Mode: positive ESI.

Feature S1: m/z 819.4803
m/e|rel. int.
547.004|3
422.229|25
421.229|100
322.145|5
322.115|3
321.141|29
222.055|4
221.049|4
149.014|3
Best ion formula, uncertain: C36H78NaO14P2+. Another ion of the same compound would help confirm this. Confidence 0.52. Retention time: 686 s.

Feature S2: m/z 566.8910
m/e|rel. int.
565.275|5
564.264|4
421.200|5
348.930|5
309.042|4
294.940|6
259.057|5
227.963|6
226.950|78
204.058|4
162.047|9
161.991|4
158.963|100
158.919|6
Likely inorganic or metal-containing ion. Confidence 0.80. Retention time: 670 s.

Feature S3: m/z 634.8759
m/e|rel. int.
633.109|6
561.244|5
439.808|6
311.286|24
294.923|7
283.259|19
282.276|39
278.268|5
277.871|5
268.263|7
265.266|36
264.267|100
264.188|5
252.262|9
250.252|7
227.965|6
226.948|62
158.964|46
Likely inorganic or metal-containing ion. This scan alone may not settle the call. Confidence 0.77. Retention time: 728 s.

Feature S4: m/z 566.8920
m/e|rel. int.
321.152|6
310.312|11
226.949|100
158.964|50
Probably not a sample metabolite as such: salt cluster ion, C8O8F12Na5+. This scan alone may not settle the call. Confidence 0.79. Retention time: 665 s.

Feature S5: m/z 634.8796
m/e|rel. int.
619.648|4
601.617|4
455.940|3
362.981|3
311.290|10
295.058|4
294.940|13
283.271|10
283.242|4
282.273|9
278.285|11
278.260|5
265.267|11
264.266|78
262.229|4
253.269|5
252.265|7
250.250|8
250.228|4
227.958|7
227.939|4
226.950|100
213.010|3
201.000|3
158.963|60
Likely inorganic or metal-containing ion. This scan alone may not settle the call. Confidence 0.78. Retention time: 726 s.

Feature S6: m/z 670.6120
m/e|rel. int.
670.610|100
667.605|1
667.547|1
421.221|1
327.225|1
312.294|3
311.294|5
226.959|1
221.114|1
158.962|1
Best ion formula, uncertain: C44H80NO3+. This scan alone may not settle the call. Retention time: 688 s.

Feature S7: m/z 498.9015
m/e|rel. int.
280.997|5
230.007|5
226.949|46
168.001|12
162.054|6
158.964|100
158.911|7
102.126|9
Likely inorganic or metal-containing ion. This scan alone may not settle the call. Confidence 0.78. Retention time: 680 s.

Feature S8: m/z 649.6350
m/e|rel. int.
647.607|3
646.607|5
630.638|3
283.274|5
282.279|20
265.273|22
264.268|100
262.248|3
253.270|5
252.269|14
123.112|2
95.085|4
Probably Cer 42:2;O2, C42H81NO3, as [M+H]+. What was isolated is the M+1 isotope of that ion. Confidence 0.82. Retention time: 697 s.

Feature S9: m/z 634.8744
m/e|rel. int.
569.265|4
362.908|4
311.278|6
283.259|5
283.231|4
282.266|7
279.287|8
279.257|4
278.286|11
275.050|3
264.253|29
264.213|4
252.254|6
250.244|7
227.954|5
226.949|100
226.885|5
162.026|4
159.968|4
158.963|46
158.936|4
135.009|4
Likely inorganic or metal-containing ion. This scan alone may not settle the call. Confidence 0.78. Retention time: 720 s.

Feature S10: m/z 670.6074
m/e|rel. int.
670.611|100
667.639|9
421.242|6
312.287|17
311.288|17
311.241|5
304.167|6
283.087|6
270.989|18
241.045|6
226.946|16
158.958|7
Best ion formula, uncertain: C44H80NO3+. This scan alone may not settle the call. Retention time: 682 s.

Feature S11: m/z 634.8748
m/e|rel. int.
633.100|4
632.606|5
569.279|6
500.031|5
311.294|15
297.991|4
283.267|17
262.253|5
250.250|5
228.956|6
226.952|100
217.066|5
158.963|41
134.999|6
Likely inorganic or metal-containing ion. Confidence 0.80. Retention time: 685 s.

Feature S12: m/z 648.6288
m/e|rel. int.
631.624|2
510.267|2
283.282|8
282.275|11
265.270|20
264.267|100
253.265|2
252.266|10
Probably Cer 42:2;O2, C42H81NO3, as [M+H]+. This scan alone may not settle the call. Confidence 0.71. Retention time: 687 s.
Peak assignments: 264.267: C18H34N+ | 252.266: C17H34N+

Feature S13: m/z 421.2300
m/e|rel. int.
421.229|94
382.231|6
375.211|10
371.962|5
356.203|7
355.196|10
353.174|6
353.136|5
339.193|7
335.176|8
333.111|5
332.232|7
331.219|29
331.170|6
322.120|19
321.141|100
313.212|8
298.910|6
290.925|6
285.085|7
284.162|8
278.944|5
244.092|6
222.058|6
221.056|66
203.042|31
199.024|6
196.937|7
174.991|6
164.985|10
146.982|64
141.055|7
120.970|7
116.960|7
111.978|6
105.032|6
Tentatively Tri(butoxyethyl)phosphate, CCCCOCCOP(=O)(OCCOCCCC)OCCOCCCC (C18H39O7P, [M+Na]+). Confidence 0.58. Retention time: 749 s.
Chance of each structure for C18H39O7P [M+Na]+: Tri(butoxyethyl)phosphate, CCCCOCCOP(=O)(OCCOCCCC)OCCOCCCC, p=0.64 | something else, p=0.36
Peak assignments: 421.229: C18H39NaO7P+ (precursor) | 339.193: C15H32O6P+ (loss of C3H7NaO) | 321.141: C12H27NaO6P+ | 313.212: C14H34O5P+ | 146.982: C2H5NaO4P+ | 141.055: C7H9O3+

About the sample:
Source given for the study: animalia
Acquired on: maXis
Preparation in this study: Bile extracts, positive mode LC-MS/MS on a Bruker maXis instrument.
Material: bile
Method: positive mode LC-MS/MS, maXis
Study: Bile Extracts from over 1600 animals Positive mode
